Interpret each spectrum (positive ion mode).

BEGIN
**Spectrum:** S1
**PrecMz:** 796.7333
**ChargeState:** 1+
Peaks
523.5989 (52)
524.5773 (100) "C35H74NO+"
525.4810 (3)
551.6251 (29)
552.6041 (68) "C37H78NO+"
END
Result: Best ion formula, uncertain: C49H98NO6+. RT = 4240 s

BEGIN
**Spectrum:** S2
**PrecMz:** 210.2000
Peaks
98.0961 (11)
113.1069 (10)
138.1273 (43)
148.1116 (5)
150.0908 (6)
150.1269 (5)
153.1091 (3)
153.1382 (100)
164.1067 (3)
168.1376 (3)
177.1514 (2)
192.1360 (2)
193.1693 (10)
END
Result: Unknown. RT = 4266 s

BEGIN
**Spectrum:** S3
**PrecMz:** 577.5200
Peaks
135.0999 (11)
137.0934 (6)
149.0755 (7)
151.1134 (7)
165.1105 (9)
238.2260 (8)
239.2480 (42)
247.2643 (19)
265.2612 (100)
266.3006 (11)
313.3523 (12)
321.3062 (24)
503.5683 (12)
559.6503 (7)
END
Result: The ion is C37H69O4+. This scan alone may not settle the call. RT = 4241 s

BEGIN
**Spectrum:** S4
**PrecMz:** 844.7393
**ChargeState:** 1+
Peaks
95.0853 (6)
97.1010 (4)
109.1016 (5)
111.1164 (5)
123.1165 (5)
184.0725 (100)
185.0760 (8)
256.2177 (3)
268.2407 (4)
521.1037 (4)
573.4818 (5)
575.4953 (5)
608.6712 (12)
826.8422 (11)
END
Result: Small ions: 123.1165 C9H15+, 109.1016 C8H13+, 95.0853 C7H11+. RT = 4258 s

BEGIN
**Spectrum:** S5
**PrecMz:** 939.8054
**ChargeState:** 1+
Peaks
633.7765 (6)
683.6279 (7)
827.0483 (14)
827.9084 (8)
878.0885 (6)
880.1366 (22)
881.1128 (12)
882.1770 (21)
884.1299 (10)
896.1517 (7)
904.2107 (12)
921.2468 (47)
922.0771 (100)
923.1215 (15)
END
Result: Best ion formula, uncertain: C59H107N2O6+. This ion alone may not settle the call. RT = 4224 s

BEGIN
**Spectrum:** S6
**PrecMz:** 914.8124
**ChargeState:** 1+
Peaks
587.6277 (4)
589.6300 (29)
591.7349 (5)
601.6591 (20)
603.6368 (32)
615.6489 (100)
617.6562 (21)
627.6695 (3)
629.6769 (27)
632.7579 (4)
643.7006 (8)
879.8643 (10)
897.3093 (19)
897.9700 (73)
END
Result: Best ion formula, uncertain: C58H108NO6+. RT = 4279 s

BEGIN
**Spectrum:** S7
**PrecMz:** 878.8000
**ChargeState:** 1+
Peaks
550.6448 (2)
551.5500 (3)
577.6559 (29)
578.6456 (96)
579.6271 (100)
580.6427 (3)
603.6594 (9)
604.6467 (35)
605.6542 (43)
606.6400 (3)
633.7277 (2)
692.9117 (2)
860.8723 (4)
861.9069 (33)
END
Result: Best ion formula, uncertain: C55H106NO6+. The selected precursor is its M+2 isotope peak. RT = 4284 s

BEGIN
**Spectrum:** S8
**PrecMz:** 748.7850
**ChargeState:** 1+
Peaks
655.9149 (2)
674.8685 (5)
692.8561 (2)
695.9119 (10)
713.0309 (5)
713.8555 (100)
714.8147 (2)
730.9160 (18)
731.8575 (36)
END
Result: Best ion formula, uncertain: C50H102NO2+. This scan alone may not settle the call. Much of the strong signal is not assigned to this ion. RT = 4272 s

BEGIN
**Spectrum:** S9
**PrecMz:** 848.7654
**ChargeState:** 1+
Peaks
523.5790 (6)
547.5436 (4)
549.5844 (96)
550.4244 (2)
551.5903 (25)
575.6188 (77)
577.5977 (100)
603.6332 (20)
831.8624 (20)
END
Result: Best ion formula, uncertain: C53H102NO6+. RT = 4256 s

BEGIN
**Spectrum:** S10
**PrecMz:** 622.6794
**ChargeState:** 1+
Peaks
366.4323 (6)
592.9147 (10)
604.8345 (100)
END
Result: Best ion formula, uncertain: C42H88NO+. This scan alone may not settle the call. RT = 4276 s

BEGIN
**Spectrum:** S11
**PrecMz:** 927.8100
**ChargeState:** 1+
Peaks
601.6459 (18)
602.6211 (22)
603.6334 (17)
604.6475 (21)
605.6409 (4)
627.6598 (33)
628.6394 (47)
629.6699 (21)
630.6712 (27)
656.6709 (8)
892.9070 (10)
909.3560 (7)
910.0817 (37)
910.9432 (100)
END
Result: Best ion formula, uncertain: C59H108NO6+. The selected precursor is its M+1 isotope peak. RT = 4263 s

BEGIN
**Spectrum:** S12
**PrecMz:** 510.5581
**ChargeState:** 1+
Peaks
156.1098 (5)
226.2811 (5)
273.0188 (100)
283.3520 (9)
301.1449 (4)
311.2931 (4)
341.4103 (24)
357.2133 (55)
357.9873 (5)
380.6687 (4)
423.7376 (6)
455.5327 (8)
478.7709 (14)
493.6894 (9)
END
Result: Best ion formula, uncertain: C34H72NO+. RT = 4298 s

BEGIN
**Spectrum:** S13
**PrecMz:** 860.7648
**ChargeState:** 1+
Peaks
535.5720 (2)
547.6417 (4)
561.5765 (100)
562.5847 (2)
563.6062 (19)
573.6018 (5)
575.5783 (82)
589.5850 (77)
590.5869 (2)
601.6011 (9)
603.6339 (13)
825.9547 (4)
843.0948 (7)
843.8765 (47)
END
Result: The ion is C54H102NO6+. This scan alone may not settle the call. RT = 4225 s

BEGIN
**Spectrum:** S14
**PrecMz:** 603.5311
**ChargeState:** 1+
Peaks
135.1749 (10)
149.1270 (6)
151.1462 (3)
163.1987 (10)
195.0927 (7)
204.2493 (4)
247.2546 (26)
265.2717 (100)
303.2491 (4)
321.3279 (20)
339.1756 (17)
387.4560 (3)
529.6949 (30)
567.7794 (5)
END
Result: Best ion formula, uncertain: C39H71O4+. RT = 4252 s

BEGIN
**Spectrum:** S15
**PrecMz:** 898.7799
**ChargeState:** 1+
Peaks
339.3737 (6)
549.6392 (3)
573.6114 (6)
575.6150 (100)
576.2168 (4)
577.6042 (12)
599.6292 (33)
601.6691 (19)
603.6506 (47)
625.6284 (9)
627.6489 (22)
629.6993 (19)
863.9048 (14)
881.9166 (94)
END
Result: Best ion formula, uncertain: C57H104NO6+. RT = 4243 s

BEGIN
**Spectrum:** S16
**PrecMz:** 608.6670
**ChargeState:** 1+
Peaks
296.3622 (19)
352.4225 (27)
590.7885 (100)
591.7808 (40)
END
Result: Likely inorganic or metal-containing ion. This scan alone may not settle the call. RT = 4262 s

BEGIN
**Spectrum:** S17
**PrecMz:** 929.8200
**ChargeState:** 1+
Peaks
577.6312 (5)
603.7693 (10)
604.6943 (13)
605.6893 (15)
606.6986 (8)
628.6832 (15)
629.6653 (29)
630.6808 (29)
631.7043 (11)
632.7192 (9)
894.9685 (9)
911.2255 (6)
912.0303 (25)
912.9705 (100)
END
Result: Best ion formula, uncertain: C58H109N2O6+. This ion alone may not settle the call. RT = 4272 s

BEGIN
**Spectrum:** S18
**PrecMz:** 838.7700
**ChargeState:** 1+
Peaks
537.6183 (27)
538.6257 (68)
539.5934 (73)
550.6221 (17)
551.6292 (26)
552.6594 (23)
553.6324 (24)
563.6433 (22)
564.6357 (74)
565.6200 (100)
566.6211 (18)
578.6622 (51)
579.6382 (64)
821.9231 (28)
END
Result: Best ion formula, uncertain: C52H102NO6+. The selected precursor is its M+2 isotope peak. RT = 4269 s

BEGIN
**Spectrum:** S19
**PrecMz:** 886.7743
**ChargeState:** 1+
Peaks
95.0853 (46) "C7H11+"
97.1009 (17) "C7H13+"
109.1009 (28) "C8H13+"
121.1008 (28) "C9H13+"
123.1165 (18) "C9H15+"
135.1165 (24) "C10H15+"
149.1321 (17) "C11H17+"
251.2361 (17) "C17H31O+"
265.2517 (22) "C18H33O+"
575.5012 (22) "C37H67O4+"
587.5019 (93) "C38H67O4+"
589.5172 (100) "C38H69O4+"
601.5173 (68) "C39H69O4+"
615.5326 (27) "C40H71O4+"
END
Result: Best ion formula, uncertain: C56H104NO6+. RT = 4240 s

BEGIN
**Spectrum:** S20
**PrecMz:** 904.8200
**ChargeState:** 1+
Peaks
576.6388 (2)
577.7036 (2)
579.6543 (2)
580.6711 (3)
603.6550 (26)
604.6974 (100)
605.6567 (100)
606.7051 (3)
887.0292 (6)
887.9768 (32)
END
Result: Best ion formula, uncertain: C57H108NO6+. The selected precursor is its M+2 isotope peak. RT = 4285 s

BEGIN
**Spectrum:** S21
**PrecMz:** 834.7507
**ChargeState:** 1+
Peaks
521.5269 (4) "C35H69O2+"
535.5695 (100)
537.5787 (9)
547.5438 (9) "C37H71O2+"
549.5748 (36)
561.5760 (13)
563.5749 (79) "C38H75O2+"
575.5818 (44)
577.5979 (4)
589.5821 (26)
591.6307 (4)
603.6362 (13)
817.2236 (6)
817.9060 (28)
END
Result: Best ion formula, uncertain: C52H100NO6+. RT = 4219 s

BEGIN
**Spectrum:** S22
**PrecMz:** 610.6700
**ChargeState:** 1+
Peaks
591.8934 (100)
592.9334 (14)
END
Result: Likely inorganic or metal-containing ion. RT = 4293 s

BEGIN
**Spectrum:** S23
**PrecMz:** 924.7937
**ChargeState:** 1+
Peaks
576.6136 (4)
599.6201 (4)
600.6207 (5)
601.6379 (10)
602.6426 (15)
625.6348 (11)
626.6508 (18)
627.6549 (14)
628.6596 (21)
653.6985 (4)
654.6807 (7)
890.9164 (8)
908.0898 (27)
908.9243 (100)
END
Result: Best ion formula, uncertain: C59H106NO6+. This scan alone may not settle the call. Much of the strong signal is not assigned to this ion. RT = 4235 s

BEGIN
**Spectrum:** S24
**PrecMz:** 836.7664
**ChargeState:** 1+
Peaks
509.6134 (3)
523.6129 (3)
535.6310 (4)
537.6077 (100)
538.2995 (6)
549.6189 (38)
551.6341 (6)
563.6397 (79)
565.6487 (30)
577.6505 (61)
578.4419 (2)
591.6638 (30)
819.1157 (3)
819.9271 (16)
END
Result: The ion is C52H102NO6+. This scan alone may not settle the call. RT = 4262 s

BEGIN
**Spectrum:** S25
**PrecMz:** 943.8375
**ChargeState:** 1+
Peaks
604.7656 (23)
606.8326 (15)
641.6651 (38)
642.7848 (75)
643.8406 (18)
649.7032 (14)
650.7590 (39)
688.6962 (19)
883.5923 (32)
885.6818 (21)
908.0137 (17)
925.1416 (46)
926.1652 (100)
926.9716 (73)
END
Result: Best ion formula, uncertain: C59H111N2O6+. This ion alone may not settle the call. RT = 4291 s

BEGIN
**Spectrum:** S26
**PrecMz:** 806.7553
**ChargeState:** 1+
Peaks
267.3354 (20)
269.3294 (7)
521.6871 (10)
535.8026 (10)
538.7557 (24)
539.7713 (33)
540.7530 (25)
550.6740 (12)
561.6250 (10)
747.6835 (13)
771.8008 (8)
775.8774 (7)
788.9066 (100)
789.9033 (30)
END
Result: Best ion formula, uncertain: C51H100NO5+. RT = 4278 s

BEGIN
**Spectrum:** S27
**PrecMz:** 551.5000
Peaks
95.0853 (100) "C7H11+"
96.0886 (12)
97.1009 (40) "C7H13+"
109.1009 (68) "C8H13+"
110.1043 (7)
111.1165 (17) "C8H15+"
121.1007 (13) "C9H13+"
123.1164 (37) "C9H15+"
135.1165 (13) "C10H15+"
136.1197 (7)
137.1318 (16) "C10H17+"
221.2257 (7) "C16H29+"
239.2361 (25) "C16H31O+"
551.4994 (83) "C35H67O4+ precursor"
END
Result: The ion is C35H67O4+. This scan alone may not settle the call. RT = 4247 s

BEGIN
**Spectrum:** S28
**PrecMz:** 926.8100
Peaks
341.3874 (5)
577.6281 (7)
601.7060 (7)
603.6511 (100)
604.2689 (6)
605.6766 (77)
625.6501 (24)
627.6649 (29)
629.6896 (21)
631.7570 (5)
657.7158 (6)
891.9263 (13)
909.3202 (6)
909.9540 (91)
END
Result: Best ion formula, uncertain: C59H108NO6+. RT = 4296 s

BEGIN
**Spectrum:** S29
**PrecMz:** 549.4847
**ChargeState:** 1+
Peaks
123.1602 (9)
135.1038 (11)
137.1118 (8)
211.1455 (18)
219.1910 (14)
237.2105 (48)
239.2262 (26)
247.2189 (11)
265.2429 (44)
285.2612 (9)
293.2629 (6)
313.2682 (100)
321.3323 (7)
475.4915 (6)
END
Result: The ion is C35H65O4+. This scan alone may not settle the call. Much of the strong signal is not assigned to this ion. RT = 4254 s

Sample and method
Organism: Homo sapiens
Instrument: LTQ Orbitrap Velos
Treatment: mock infection
Time: 36 h
Material: primary human airway epithelial cells
Method: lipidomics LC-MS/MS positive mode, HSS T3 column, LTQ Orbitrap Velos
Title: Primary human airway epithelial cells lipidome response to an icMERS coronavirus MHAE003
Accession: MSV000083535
